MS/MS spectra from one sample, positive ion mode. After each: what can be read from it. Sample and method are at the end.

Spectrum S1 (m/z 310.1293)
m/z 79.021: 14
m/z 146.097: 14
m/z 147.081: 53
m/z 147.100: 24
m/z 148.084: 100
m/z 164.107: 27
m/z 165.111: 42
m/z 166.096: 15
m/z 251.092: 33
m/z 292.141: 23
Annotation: Ion formula probably C15H20NO6+. tR 0.5 min.

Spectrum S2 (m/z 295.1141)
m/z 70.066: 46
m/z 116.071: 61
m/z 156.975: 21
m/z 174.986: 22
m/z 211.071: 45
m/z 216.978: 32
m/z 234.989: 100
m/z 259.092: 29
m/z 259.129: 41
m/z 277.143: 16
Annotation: Ion formula probably C10H19N2O8+. The call may need more than this one scan. tR 0.5 min.

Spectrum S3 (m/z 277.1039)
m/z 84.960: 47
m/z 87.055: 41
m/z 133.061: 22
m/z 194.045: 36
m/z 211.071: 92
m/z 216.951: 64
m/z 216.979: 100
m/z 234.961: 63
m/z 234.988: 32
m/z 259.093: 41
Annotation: Precursor loses H2O to 259.093. Fragments with one fitting formula: 87.055 C3H7N2O+. No confident formula. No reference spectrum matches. tR 0.5 min.

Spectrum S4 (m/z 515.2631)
m/z 182.058: 42 [C10H9NNaO+]
m/z 210.052: 80 [C11H9NNaO2+]
m/z 269.126: 100 [C14H18N2NaO2+]
Annotation: Ion formula probably C28H36N4NaO4+. tR 0.6 min.

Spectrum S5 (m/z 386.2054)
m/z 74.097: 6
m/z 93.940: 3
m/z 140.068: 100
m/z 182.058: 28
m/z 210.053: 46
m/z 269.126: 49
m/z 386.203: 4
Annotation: Fragments with one fitting formula: 74.097 C4H12N+. Tentative formulas, best first: C19H29N3NaO4+ 0.15. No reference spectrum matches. tR 0.6 min.

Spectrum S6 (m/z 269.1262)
m/z 146.946: 7
m/z 182.058: 92 [C10H9NNaO+ (loss of C4H9NO)]
m/z 210.053: 100 [C11H9NNaO2+ (loss of C3H9N)]
m/z 269.126: 29 [C14H18N2NaO2+ precursor]
Annotation: Tentatively Hypaphorine, C[N+](C)(C)C(Cc1c[nH]c2ccccc12)C(=O)O (C14H18N2O2, [M+Na]+). tR 0.8 min.
Possible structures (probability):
Hypaphorine, C[N+](C)(C)C(Cc1c[nH]c2ccccc12)C(=O)O as [M+Na]+ 0.51
3-(1H-indol-3-yl)-2-(propylamino)propanoic acid, CCCNC(Cc1c[nH]c2ccccc12)C(=O)O as [M+Na]+ 0.16
3-(1H-indol-3-yl)-2-(propan-2-ylamino)propanoic acid, CC(C)NC(Cc1c[nH]c2ccccc12)C(=O)O as [M+Na]+ 0.04
other 0.29

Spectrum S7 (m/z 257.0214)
m/z 134.956: 19
m/z 140.068: 42
m/z 150.951: 49
m/z 165.009: 13 [C9H6ClO+ (loss of C2H4O4)]
m/z 178.946: 45
m/z 196.957: 27
m/z 211.015: 56 [C10H8ClO3+ (loss of CH2O2)]
m/z 214.003: 67 [C9H7ClO4+•]
m/z 229.027: 86 [C10H10ClO4+ (loss of CO)]
m/z 257.021: 100 [C11H10ClO5+ precursor]
Annotation: Ion formula probably C11H10ClO5+. tR 1.6 min.

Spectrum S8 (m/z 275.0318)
m/z 165.010: 4 [C9H6ClO+ (loss of C2H6O5)]
m/z 211.015: 21 [C10H8ClO3+ (loss of CH2O2 + H2O)]
m/z 214.003: 16 [C9H7ClO4+•]
m/z 229.026: 43 [C10H10ClO4+ (loss of CH2O2)]
m/z 257.021: 100 [C11H10ClO5+ (loss of H2O)]
m/z 275.031: 11 [C11H12ClO6+ precursor]
Annotation: C11H12ClO6+; most likely C11H11ClO6 as [M+H]+. No structure assigned. tR 1.6 min.
Possible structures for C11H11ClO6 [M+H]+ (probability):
COc1c(O)c(Cl)c2c(c1O)C(=O)OC(C)C2O 0.13
other 0.87

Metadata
Mass spectrometer: Q Exactive
Preparation in this study: Natural product library plates analysed by LC-MS/MS, Q Exactive, positive ionisation mode.
Study design: A library of natural product samples arranged in multi-well plates was profiled by LC-MS/MS in positive mode on a Q Exactive for GNPS spectral library building. No treatment comparison is designed.
This injection: method: Q Exactive, positive mode; material: natural product library plate
Data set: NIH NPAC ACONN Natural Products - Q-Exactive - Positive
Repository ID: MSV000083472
